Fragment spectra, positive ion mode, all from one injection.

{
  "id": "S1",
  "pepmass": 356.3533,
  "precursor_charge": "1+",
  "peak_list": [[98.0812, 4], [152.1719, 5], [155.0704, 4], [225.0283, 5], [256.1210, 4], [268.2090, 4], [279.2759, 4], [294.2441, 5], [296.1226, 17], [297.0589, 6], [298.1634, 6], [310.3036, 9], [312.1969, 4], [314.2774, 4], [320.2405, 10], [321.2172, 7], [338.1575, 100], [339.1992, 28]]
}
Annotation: Tentative composition C22H46NO2+. Much of the strong signal is not assigned to this ion. Elutes at 1959 s.

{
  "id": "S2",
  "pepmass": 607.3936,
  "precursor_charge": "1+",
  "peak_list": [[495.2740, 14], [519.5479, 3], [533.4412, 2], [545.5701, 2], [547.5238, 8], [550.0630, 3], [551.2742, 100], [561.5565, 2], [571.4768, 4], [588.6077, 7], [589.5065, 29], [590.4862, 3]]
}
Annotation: Tentative composition C38H56O4P+. A better scan would help confirm this. Much of the strong signal is not assigned to this ion. Elutes at 1959 s.

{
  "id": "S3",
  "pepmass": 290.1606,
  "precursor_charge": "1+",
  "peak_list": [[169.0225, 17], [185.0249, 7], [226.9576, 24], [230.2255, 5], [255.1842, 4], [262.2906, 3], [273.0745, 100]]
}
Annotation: Composition C13H24NO6+; not identified further. A better scan would help confirm this. Much of the strong signal is not assigned to this ion. Elutes at 1967 s.

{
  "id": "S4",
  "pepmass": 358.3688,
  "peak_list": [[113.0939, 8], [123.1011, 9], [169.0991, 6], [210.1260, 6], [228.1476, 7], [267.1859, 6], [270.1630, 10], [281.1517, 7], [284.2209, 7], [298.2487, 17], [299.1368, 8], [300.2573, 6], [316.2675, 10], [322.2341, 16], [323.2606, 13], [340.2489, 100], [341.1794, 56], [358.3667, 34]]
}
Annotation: Tentative composition C22H48NO2+. Much of the strong signal is not assigned to this ion. Elutes at 1968 s.

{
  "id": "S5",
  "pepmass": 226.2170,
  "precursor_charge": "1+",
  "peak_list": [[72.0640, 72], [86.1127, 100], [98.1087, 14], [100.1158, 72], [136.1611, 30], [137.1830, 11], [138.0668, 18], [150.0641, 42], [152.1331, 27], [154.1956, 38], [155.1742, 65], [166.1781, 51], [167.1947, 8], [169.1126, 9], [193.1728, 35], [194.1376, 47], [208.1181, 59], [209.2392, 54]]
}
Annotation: Tentative composition C14H28NO+. A better scan would help confirm this. Much of the strong signal is not assigned to this ion. Elutes at 1971 s.

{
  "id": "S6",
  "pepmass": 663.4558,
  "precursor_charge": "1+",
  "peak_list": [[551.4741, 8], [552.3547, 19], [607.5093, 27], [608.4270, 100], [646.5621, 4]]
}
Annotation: Composition C42H64O4P+; not identified further. A better scan would help confirm this. Elutes at 1973 s.

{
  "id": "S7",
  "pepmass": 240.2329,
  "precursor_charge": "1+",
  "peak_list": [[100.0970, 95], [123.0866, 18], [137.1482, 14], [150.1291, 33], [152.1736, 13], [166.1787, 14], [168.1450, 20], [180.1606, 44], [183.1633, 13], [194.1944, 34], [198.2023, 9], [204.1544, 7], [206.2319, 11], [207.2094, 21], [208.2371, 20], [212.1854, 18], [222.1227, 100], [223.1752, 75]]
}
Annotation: Tentative composition C15H30NO+. A better scan would help confirm this. Much of the strong signal is not assigned to this ion. Elutes at 1974 s.

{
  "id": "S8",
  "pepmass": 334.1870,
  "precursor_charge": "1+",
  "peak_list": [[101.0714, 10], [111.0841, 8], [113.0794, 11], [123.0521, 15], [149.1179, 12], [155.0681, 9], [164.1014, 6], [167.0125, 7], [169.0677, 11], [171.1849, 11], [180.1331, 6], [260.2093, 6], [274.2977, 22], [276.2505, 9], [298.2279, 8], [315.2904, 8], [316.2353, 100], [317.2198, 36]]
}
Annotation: Low-mass fragments fit 149.1179 C7H17O3+, 101.0714 C4H9N2O+. Elutes at 1976 s.

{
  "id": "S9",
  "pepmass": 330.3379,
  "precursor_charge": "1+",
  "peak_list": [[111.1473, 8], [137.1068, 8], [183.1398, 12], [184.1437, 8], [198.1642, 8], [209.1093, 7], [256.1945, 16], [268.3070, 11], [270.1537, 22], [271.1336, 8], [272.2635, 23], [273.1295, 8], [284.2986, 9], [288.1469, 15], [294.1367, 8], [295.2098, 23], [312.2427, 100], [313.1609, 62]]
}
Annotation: Tentative composition C20H44NO2+. Much of the strong signal is not assigned to this ion. Elutes at 1995 s.

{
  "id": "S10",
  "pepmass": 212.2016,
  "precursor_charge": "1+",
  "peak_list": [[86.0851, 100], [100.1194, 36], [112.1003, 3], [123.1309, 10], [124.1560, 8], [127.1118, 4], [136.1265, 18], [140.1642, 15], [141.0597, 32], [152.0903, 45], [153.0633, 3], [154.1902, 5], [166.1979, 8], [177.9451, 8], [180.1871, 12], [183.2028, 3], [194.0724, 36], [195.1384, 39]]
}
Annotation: Tentative composition C13H26NO+. Much of the strong signal is not assigned to this ion. Elutes at 1999 s.

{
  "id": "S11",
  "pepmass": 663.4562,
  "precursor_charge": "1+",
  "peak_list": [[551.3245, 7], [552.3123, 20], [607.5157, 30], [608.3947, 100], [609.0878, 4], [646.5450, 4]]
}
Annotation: Composition C42H64O4P+; not identified further. A better scan would help confirm this. Elutes at 2008 s.

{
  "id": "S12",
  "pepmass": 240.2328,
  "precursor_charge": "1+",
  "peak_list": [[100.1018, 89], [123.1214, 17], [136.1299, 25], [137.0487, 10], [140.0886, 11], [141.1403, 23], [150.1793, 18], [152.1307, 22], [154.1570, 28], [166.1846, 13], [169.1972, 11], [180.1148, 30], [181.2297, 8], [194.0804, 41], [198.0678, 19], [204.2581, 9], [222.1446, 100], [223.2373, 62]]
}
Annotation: Tentative composition C15H30NO+. Much of the strong signal is not assigned to this ion. Elutes at 2009 s.

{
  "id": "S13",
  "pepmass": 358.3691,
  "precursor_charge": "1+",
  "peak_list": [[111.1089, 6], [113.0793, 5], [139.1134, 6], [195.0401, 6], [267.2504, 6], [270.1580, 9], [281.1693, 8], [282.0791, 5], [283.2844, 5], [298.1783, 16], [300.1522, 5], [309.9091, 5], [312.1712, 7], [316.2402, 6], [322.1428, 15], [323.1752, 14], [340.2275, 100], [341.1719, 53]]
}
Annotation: Tentative composition C22H48NO2+. Much of the strong signal is not assigned to this ion. Elutes at 2011 s.

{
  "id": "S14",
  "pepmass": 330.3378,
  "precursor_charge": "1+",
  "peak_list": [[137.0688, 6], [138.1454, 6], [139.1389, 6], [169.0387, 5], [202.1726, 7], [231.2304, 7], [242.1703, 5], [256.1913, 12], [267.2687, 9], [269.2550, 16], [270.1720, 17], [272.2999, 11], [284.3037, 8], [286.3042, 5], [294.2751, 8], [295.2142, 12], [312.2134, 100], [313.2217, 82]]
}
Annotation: Tentative composition C20H44NO2+. Much of the strong signal is not assigned to this ion. Elutes at 2016 s.

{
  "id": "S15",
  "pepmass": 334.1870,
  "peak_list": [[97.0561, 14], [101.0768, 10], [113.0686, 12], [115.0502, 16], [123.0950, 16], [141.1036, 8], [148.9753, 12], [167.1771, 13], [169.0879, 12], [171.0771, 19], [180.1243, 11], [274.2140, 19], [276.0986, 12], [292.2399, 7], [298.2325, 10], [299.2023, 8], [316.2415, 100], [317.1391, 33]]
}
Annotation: Low-mass fragments fit 171.0771 C7H11N2O3+, 115.0502 C4H7N2O2+. Elutes at 2022 s.

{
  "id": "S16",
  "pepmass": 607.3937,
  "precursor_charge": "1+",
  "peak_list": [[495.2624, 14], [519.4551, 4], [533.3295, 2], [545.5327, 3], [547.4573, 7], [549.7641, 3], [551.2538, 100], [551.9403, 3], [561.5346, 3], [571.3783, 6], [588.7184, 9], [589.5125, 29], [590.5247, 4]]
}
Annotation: Tentative composition C38H56O4P+. A better scan would help confirm this. Much of the strong signal is not assigned to this ion. Elutes at 2024 s.

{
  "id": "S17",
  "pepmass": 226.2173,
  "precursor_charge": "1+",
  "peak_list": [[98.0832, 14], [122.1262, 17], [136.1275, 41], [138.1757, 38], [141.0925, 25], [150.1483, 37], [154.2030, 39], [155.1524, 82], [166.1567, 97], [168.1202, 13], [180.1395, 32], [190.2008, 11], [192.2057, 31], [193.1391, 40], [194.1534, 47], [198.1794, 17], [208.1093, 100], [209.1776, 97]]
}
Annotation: Tentative composition C14H28NO+. A better scan would help confirm this. Much of the strong signal is not assigned to this ion. Elutes at 2026 s.

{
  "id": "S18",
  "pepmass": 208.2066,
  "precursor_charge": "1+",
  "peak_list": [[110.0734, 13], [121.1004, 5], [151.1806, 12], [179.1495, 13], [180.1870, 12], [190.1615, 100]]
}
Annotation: Tentative composition C14H26N+. Much of the strong signal is not assigned to this ion. Elutes at 2034 s.

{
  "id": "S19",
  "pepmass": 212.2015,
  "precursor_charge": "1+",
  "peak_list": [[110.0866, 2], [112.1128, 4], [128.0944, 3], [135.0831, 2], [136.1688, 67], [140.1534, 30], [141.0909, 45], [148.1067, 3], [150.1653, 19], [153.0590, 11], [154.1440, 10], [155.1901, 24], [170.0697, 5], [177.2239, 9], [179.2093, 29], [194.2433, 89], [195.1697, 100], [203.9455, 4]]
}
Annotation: Tentative composition C13H26NO+. A better scan would help confirm this. Much of the strong signal is not assigned to this ion. Elutes at 2034 s.

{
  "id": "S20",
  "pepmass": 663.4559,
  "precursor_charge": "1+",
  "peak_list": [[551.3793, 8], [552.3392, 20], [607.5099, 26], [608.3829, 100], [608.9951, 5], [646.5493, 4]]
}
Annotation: Composition C42H64O4P+; not identified further. A better scan would help confirm this. Much of the strong signal is not assigned to this ion. Elutes at 2036 s.

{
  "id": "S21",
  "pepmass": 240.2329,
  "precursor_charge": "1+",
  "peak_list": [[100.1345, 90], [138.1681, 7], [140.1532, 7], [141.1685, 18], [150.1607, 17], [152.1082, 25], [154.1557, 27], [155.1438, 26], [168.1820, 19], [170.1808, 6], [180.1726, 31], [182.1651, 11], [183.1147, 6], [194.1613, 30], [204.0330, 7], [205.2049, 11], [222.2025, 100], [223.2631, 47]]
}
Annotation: Low-mass fragments fit 155.1438 C10H19O+. Elutes at 2037 s.

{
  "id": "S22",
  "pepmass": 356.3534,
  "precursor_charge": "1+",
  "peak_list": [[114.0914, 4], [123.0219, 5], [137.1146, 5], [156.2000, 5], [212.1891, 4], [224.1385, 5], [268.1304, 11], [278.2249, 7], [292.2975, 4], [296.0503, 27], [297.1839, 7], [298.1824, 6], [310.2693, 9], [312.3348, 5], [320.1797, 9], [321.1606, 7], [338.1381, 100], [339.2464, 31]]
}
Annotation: Tentative composition C22H46NO2+. Much of the strong signal is not assigned to this ion. Elutes at 2041 s.

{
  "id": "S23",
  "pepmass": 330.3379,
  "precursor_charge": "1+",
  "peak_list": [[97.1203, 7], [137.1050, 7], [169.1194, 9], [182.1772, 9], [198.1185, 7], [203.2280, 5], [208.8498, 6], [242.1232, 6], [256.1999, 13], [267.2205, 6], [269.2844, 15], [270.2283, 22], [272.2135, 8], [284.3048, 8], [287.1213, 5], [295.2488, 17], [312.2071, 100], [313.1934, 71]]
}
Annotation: Tentative composition C20H44NO2+. Much of the strong signal is not assigned to this ion. Elutes at 2041 s.

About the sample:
Organism or sample type: Homo sapiens
MS platform: LTQ Orbitrap Velos
Preparation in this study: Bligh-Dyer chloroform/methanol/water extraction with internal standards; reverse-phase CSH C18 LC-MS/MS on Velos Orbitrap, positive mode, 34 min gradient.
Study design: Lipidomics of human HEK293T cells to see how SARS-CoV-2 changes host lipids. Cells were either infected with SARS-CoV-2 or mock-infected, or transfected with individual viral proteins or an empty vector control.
Strain: HEK293T-ACE2
Treatment: SARS-CoV-2 infection (USA-WA1/2020)
Material: cells
Time: 24 h
Study: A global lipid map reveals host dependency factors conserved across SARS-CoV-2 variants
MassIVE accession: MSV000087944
